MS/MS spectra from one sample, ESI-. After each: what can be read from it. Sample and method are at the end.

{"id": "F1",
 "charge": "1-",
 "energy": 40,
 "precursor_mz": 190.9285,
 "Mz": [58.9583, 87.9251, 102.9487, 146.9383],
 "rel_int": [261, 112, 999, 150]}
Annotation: Reads as inorganic or metal-containing ion. It comes off at 6.7 min.

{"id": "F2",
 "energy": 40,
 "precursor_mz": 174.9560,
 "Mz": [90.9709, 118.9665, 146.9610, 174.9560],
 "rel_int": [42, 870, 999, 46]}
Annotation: Probably not a sample metabolite as such: calcium adduct ion, CaC3H3O6-. It comes off at 6.7 min.

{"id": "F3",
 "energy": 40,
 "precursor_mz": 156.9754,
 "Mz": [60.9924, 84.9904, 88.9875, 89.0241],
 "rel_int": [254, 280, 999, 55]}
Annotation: Probably not a sample metabolite as such: magnesium adduct ion, MgC5H2O3Na-. It comes off at 6.7 min.

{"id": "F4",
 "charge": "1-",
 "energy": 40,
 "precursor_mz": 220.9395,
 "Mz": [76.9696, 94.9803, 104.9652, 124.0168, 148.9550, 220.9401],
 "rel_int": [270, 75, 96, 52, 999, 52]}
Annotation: Reads as inorganic or metal-containing ion. It comes off at 6.7 min.

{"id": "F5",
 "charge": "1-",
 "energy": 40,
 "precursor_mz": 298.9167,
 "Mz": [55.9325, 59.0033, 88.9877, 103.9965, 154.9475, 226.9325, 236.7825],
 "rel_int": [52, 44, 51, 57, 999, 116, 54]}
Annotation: Reads as inorganic or metal-containing ion. It comes off at 6.8 min.

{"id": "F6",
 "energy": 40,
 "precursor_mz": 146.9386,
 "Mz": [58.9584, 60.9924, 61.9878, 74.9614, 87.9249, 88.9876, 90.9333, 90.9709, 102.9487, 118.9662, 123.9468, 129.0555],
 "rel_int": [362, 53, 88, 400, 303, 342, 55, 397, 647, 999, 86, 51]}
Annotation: Reads as inorganic or metal-containing ion. The spectrum may be mixed. It comes off at 6.8 min.

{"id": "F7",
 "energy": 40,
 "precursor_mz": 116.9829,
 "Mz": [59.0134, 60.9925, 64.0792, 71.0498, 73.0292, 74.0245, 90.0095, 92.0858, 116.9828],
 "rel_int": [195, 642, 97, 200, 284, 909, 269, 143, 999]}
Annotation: Ion C3HO5-, likely [M-H]- of C3H2O5; structure open. Some main peaks are unassigned, so the spectrum may be mixed. It comes off at 6.8 min.

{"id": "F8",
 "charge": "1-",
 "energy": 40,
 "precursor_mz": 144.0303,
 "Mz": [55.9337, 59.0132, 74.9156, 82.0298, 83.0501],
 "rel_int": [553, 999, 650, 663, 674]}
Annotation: Tentative composition C5H6NO4-. Some main peaks are unassigned, so the spectrum may be mixed. It comes off at 6.8 min.

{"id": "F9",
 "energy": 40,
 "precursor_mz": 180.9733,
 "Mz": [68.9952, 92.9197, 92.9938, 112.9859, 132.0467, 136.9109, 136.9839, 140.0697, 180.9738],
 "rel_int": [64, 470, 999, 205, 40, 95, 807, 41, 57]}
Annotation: Reads as inorganic or metal-containing ion. It comes off at 6.9 min.

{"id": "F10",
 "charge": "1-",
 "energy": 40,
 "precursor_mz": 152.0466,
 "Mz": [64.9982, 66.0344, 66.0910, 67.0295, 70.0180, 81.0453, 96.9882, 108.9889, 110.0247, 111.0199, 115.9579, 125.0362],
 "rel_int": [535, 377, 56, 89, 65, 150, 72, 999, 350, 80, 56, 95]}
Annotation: Tentative composition C6H6N3O2-. Some main peaks are unassigned, so the spectrum may be mixed. It comes off at 6.9 min.

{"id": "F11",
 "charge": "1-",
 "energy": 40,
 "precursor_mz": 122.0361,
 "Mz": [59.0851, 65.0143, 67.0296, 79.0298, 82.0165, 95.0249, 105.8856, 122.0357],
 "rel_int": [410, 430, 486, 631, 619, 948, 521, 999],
 "assignment": ["", "C3HN2- (loss of C2H3NO)", "C3H3N2- (loss of C2HNO)", "C4H3N2- (loss of HNCO)", "C3H2N2O-•", "C4H3N2O- (loss of HCN)", "", "C5H4N3O- (precursor)"]}
Annotation: Ion C5H4N3O-, likely [M-H]- of C5H5N3O; structure open. It comes off at 6.9 min.
Ranked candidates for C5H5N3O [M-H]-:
  2-(2-oxo-1H-imidazol-3-yl)acetonitrile, N#CCn1cc[nH]c1=O: 0.05
  N#CCc1c[nH]c(=O)[nH]1 (in silico): 0.04
  N#CCc1[nH]cnc1O (in silico): 0.03
  not listed: 0.88

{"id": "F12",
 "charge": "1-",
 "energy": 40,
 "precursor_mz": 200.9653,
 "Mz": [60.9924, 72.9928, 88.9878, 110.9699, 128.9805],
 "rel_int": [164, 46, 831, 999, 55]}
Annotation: Reads as inorganic or metal-containing ion. It comes off at 6.9 min.

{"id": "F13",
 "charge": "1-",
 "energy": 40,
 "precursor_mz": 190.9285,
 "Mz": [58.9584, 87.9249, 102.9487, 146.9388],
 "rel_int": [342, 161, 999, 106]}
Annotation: Reads as inorganic or metal-containing ion. It comes off at 6.9 min.

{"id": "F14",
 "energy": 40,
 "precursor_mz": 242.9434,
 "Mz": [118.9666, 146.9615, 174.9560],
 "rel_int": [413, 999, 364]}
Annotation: Reads as inorganic or metal-containing ion. It comes off at 6.9 min.

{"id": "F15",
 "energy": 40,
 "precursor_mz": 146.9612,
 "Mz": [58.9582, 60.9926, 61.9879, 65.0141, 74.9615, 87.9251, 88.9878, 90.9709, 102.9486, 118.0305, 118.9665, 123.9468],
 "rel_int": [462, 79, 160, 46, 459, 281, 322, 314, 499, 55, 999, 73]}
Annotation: Reads as inorganic or metal-containing ion. The spectrum may be mixed. It comes off at 6.9 min.

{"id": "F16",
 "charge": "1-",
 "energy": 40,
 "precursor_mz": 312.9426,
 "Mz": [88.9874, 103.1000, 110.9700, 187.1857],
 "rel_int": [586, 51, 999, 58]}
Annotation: Reads as inorganic or metal-containing ion. It comes off at 6.9 min.

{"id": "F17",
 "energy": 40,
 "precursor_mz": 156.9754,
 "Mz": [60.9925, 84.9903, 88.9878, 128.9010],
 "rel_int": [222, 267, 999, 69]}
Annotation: Probably not a sample metabolite as such: magnesium adduct ion, MgC5H2O3Na-. It comes off at 6.9 min.

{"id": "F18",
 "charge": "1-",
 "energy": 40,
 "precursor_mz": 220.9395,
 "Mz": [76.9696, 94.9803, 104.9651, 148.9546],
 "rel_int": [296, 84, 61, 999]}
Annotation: Reads as inorganic or metal-containing ion. It comes off at 6.9 min.

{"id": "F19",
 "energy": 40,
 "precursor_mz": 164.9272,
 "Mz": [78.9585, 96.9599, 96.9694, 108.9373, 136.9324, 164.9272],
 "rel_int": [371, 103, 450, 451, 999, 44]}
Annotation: Reads as inorganic or metal-containing ion. It comes off at 6.9 min.

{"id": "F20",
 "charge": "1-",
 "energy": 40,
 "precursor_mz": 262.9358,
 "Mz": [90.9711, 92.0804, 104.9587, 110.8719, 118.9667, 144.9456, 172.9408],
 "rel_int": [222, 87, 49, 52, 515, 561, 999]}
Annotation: Reads as inorganic or metal-containing ion. It comes off at 7.0 min.

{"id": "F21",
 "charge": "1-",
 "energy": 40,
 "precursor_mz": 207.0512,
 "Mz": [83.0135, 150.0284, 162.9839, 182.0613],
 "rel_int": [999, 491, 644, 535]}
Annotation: Tentative composition C7H11O7-. Some main peaks are unassigned, so the spectrum may be mixed. It comes off at 7.0 min.

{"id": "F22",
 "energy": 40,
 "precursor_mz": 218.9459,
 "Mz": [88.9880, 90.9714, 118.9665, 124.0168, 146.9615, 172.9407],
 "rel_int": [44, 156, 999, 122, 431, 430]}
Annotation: Reads as inorganic or metal-containing ion. It comes off at 7.0 min.

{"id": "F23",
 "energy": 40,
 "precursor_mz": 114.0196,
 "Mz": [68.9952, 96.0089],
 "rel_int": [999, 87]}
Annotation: Ion C4H4NO3-, likely [M-H]- of C4H5NO3; structure open. Some main peaks are unassigned, so the spectrum may be mixed. It comes off at 7.0 min.

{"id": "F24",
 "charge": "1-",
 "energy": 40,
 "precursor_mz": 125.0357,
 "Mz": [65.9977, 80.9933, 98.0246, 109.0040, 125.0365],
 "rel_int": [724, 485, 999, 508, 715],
 "assignment": ["C3NO- (loss of C2H5NO)", "", "C4H4NO2- (loss of HCN)", "C4HN2O2- (loss of CH4)", "C5H5N2O2- (precursor)"]}
Annotation: Ion C5H5N2O2-, likely [M-H]- of C5H6N2O2; structure open. It comes off at 7.0 min.
Ranked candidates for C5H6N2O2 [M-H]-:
  5-methyl-1,3-diazabicyclo[3.1.0]hexane-2,4-dione, CC12CN1C(=O)NC2=O: 0.07
  2-methyl-1,2-dihydropyrazine-3,6-dione, CC1NC(=O)C=NC1=O: 0.03
  not listed: 0.90

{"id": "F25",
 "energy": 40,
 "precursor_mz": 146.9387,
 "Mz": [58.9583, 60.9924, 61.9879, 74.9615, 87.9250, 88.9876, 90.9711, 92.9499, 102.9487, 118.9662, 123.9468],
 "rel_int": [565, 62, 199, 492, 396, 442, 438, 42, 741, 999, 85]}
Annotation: Reads as inorganic or metal-containing ion. The spectrum may be mixed. It comes off at 7.0 min.

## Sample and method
Organism or sample type: Canis lupus familiaris
Mass spectrometer: Thermo Q Exactive Orbitrap
Study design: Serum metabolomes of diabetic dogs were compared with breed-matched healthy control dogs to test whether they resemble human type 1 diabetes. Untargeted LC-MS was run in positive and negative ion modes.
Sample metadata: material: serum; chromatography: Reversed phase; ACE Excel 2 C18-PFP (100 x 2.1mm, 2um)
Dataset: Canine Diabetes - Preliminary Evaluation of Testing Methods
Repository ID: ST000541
